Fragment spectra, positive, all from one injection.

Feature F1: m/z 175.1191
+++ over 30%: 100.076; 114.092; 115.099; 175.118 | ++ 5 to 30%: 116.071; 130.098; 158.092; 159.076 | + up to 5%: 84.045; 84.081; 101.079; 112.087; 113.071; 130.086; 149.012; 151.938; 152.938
Tentatively Arginine, NC(N)=NCCCC(N)C(=O)O (C6H14N4O2, [M+H]+). It comes off at 18 s.

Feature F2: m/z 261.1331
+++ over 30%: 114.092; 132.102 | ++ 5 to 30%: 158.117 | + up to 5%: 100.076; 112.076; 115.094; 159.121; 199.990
Ion formula probably C12H21O6+. A better scan would help confirm this. Much of the strong signal is not assigned to this ion. It comes off at 19 s.

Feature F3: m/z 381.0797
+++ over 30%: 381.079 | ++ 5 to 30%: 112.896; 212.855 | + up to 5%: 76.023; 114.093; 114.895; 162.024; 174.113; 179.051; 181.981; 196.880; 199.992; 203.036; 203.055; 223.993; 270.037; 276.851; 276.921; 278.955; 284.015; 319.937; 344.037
Likely inorganic or metal-containing ion. A better scan would help confirm this. It comes off at 19 s.

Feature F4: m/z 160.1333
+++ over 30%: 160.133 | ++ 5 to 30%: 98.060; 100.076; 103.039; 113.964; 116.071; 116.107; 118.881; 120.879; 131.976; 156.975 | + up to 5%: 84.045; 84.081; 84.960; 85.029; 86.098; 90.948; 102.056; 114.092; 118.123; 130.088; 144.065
Ion formula C8H18NO2+; adduct and structure open. It comes off at 21 s.

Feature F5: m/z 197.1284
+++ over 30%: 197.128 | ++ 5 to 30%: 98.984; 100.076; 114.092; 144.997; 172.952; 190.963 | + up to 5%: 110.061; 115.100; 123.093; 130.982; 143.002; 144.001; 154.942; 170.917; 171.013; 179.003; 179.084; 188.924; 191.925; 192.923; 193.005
Ion formula probably C10H17N2O2+. A better scan would help confirm this. It comes off at 22 s.

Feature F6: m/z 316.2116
+++ over 30%: 214.962; 216.123 [C10H18NO4+]; 316.211 [C16H30NO5+ precursor] | ++ 5 to 30%: 84.082 [C5H10N+]; 99.045 [C5H7O2+]; 102.092 [C5H12NO+]; 115.040 [C5H7O3+]; 123.118 [C9H15+]; 154.944; 159.065 [C7H11O4+]; 172.955; 176.092 [C7H14NO4+]; 190.963; 196.955; 217.127; 232.973; 244.974; 256.977; 274.989 | + up to 5%: 81.071; 85.066 [C5H9O+]; 136.063
Ion formula probably C16H30NO5+. It comes off at 23 s.
Chance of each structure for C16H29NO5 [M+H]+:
- COC(=O)CCC(=O)OCCN1C(C)(C)CC(O)CC1(C)C 0.19
- C=C(CC(=O)OC)OOCCN1C(C)(C)CC(O)CC1(C)C 0.15
- none of these 0.66

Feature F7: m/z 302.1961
+++ over 30%: 102.092 [C5H12NO+]; 202.107 [C9H16NO4+]; 302.196 [C15H28NO5+ precursor] | ++ 5 to 30%: 84.082 [C5H10N+]; 114.093 [C6H12NO+]; 123.117 [C9H15+]; 132.102 [C6H14NO2+]; 136.063; 137.047; 145.051 [C6H9O4+]; 155.072; 162.076 [C6H12NO4+]; 172.954; 174.115 [C8H16NO3+]; 181.982; 199.990; 203.113; 279.960 | + up to 5%: 81.071 [C6H9+]; 103.096; 126.057; 190.964
Ion formula probably C15H28NO5+. It comes off at 23 s.
Chance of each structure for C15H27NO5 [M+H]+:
- CC1(C)CC(OC(=O)CCC(=O)O)CC(C)(C)N1CCO 0.20
- none of these 0.80

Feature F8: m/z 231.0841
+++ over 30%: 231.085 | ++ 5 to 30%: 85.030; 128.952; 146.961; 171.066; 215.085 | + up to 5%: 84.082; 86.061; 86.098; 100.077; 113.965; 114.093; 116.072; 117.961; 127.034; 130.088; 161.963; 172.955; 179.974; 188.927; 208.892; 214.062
Ion formula C9H12N4NaO2+; adduct and structure open. This ion alone may not settle the call. It comes off at 24 s.

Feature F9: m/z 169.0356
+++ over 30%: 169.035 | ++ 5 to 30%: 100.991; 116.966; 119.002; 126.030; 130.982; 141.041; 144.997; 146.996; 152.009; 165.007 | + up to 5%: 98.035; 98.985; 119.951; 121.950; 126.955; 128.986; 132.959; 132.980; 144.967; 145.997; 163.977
[M+H]+ of C5H4N4O3; a weak lead is Uric acid, O=c1[nH]c(=O)c2[nH]c(O)nc2[nH]1 or something close to it. It comes off at 24 s.

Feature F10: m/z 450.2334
+++ over 30%: 155.070; 433.206 [C20H33O10+] | ++ 5 to 30%: 111.044 [C6H7O2+]; 156.073; 173.081; 217.107 [C10H17O5+]; 389.180 [C18H29O9+]; 434.209 | + up to 5%: 83.050; 127.076; 129.056; 199.098; 390.191; 433.149; 435.218
Likely 1,4,7,14,17,20-hexaoxacyclohexacosane-8,13,21,26-tetrone, O=C1CCCCC(=O)OCCOCCOC(=O)CCCCC(=O)OCCOCCO1 (C20H32O10, [M+NH4]+). Likely class: Carboxylic acids and derivatives. It comes off at 24 s.
Chance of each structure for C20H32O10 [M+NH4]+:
- 1,4,7,14,17,20-hexaoxacyclohexacosane-8,13,21,26-tetrone, O=C1CCCCC(=O)OCCOCCOC(=O)CCCCC(=O)OCCOCCO1 0.74
- none of these 0.26

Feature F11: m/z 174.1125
+++ over 30%: 174.112 [C8H16NO3+ precursor] | ++ 5 to 30%: 84.045 [C4H6NO+]; 84.960; 100.076 [C5H10NO+]; 114.092 [C6H12NO+] | + up to 5%: 100.991; 102.971; 111.044 [C6H7O2+]; 113.964; 115.100; 116.071 [C5H10NO2+]; 119.002; 128.951; 129.055 [C6H9O3+]; 130.050 [C5H8NO3+]; 130.086 [C6H12NO2+]; 146.081 [C6H12NO3+]; 146.961; 146.996; 151.937; 155.070; 165.007
Ion C8H16NO3+, likely [M+H]+ of C8H15NO3; structure open. It comes off at 25 s.

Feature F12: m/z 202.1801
+++ over 30%: 102.092 [C5H12NO+]; 202.180 [C11H24NO2+ precursor] | ++ 5 to 30%: 85.029 [C4H5O2+] | + up to 5%: 84.081; 85.065 [C5H9O+]; 86.097 [C5H12N+]; 103.095; 114.092 [C6H12NO+]; 116.071 [C5H10NO2+]; 123.117 [C9H15+]; 138.055; 145.050; 146.118; 148.977; 185.071
Likely 4-Hydroxy-1-(2-hydroxyethyl)-2,2,6,6-tetramethylpiperidine, CC1(C)CC(O)CC(C)(C)N1CCO (C11H23NO2, [M+H]+). Likely class: Piperidines. It comes off at 26 s.
Chance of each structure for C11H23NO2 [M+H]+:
- 4-Hydroxy-1-(2-hydroxyethyl)-2,2,6,6-tetramethylpiperidine, CC1(C)CC(O)CC(C)(C)N1CCO 0.75
- 1-hydroxy-2,2,6-trimethyl-6-propylpiperidin-4-ol, CCCC1(C)CC(O)CC(C)(C)N1O 0.03
- none of these 0.22

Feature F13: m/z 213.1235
+++ over 30%: 100.112 [C6H14N+]; 116.071 [C5H10NO2+]; 213.123 [C10H17N2O3+ precursor] | ++ 5 to 30%: 88.077 [C4H10NO+]; 113.964; 116.107 [C6H14NO+]; 128.951; 131.974; 146.961; 155.070; 172.954 | + up to 5%: 83.050 [C5H7O+]; 84.961; 90.949; 110.073; 111.045 [C6H7O2+]; 125.061 [C7H9O2+]; 129.056 [C6H9O3+]; 136.063; 155.976; 162.970; 190.966
Ion C10H17N2O3+, likely [M+H]+ of C10H16N2O3; structure open. Likely class: Carboxylic acids and derivatives. It comes off at 27 s.
Chance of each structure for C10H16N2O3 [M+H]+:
- Pro-Pro, O=C(O)C1CCCN1C(=O)C1CCCN1 0.35
- none of these 0.65

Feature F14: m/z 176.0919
+++ over 30%: 84.045 [C4H6NO+]; 130.050 [C5H8NO3+]; 130.086 [C6H12NO2+]; 172.952 | ++ 5 to 30%: 85.048; 100.076 [C5H10NO+]; 114.092 [C6H12NO+]; 115.100; 125.003; 128.951; 130.123; 131.034 [C5H7O4+]; 135.055; 154.942; 159.067 [C7H11O4+]; 176.094 [C7H14NO4+ precursor] | + up to 5%: 85.029 [C4H5O2+]; 88.076 [C4H10NO+]; 102.055 [C4H8NO2+]; 131.090; 146.963; 149.071
Tentatively Poly(gamma-ethyl L-glutamate), CCOC(=O)CCC(N)C(=O)O (C7H13NO4, [M+H]+). Likely class: Carboxylic acids and derivatives. It comes off at 27 s.
Chance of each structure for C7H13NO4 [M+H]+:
- Poly(gamma-ethyl L-glutamate), CCOC(=O)CCC(N)C(=O)O 0.53
- none of these 0.47

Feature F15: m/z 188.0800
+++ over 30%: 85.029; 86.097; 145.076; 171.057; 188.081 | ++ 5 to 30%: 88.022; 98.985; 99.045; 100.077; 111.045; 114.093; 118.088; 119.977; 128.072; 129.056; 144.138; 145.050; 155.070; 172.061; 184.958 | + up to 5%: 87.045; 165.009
Ion formula probably C10H10N3O+. A better scan would help confirm this. It comes off at 27 s.

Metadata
Organism: Homo sapiens
Acquired on: Q Exactive
Preparation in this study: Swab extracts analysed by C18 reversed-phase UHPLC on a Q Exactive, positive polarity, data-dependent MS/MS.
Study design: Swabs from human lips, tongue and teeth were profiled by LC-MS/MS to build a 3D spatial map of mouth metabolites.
Method: C18 RP-UHPLC, Q Exactive, positive mode
Material: mouth swab
Data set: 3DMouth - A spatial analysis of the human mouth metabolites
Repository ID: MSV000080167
